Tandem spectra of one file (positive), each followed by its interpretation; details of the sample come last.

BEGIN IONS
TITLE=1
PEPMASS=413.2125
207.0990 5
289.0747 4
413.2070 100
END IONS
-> Likely Hexa(methoxymethyl)melamine, COCN(COC)c1nc(N(COC)COC)nc(N(COC)COC)n1 (C15H30N6O6, [M+Na]+). Class: Organonitrogen compounds. Another ion of the same compound would help confirm this. (p = 0.88). Eluted at 3.4 min.

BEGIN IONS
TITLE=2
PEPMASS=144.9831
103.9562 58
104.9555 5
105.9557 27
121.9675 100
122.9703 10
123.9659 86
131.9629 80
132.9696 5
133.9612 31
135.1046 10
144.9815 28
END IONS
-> Likely inorganic or metal-containing ion. (p = 0.80). Eluted at 8.6 min.

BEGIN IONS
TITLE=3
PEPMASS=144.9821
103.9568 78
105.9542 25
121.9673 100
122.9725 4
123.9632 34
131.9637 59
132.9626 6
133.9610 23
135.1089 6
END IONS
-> Likely inorganic or metal-containing ion. (p = 0.80). Eluted at 12.1 min.

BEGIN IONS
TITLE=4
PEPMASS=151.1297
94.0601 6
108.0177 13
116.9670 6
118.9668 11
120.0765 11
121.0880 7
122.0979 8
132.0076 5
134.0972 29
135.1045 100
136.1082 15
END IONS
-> Unknown. Eluted at 11.4 min.

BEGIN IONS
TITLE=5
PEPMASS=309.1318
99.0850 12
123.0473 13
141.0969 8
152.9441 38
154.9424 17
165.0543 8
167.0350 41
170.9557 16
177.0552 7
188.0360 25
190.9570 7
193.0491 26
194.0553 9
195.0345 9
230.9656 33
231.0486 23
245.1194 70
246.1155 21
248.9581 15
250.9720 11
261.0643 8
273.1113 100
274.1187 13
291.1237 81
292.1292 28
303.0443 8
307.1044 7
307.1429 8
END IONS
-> Tentative composition C16H21O6+. (p = 0.61). Eluted at 3.5 min.
Peak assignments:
165.0543 C9H9O3+ loss of C7H12O3
167.0350 C8H7O4+ loss of C8H14O2
177.0552 C10H9O3+ loss of C6H12O3
193.0491 C10H9O4+ loss of C6H12O2
245.1194 C15H17O3+ loss of CH2O2 + H2O
273.1113 C16H17O4+ loss of 2 H2O
291.1237 C16H19O5+ loss of H2O

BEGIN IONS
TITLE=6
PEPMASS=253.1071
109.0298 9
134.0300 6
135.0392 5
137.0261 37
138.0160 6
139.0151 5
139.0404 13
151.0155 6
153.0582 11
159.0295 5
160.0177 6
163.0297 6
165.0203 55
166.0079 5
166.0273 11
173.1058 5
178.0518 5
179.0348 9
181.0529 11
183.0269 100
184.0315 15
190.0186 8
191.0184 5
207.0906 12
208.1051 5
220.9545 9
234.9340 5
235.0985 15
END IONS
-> C13H17O5+; most likely C13H16O5 as [M+H]+. No structure assigned. Eluted at 3.6 min.

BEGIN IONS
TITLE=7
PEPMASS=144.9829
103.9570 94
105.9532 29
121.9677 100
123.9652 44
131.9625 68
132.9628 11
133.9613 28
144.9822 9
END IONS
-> Likely inorganic or metal-containing ion. (p = 0.80). Eluted at 9.7 min.

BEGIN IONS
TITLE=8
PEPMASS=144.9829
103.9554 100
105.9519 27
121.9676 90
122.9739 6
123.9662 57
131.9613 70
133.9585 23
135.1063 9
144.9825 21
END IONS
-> Likely inorganic or metal-containing ion. (p = 0.80). Eluted at 9.1 min.

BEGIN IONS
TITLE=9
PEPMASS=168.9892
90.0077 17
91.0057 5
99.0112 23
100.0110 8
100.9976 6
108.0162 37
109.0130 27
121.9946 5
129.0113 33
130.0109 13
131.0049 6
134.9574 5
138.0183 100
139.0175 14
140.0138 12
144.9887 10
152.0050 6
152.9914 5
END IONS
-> Probably not a sample metabolite as such: magnesium adduct ion, MgC6H6O2Cl+. (p = 0.50). Eluted at 0.8 min.

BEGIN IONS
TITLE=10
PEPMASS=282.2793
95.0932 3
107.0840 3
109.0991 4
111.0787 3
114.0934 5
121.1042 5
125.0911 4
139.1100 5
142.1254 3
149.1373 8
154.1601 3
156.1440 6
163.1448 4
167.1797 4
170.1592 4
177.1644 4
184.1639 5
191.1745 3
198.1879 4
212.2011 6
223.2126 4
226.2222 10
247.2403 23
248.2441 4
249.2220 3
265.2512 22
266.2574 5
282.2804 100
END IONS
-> Probably FA 18:1 amide, C18H35NO, as [M+H]+. Eluted at 7.9 min.

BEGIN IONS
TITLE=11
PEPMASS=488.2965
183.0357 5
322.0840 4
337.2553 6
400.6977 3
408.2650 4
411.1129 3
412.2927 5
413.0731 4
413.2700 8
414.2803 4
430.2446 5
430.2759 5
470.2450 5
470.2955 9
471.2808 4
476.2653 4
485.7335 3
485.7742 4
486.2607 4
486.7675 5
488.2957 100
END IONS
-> Tentative composition C26H43NNaO6+. Eluted at 3.6 min.

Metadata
Study organism: Fungi
Acquired on: maXis
Study design: A collection of fungal isolates from varied environments profiled by LC-MS on a maXis instrument for the GNPS platform.
This injection: method: maXis
Project: Fungi Collection
MassIVE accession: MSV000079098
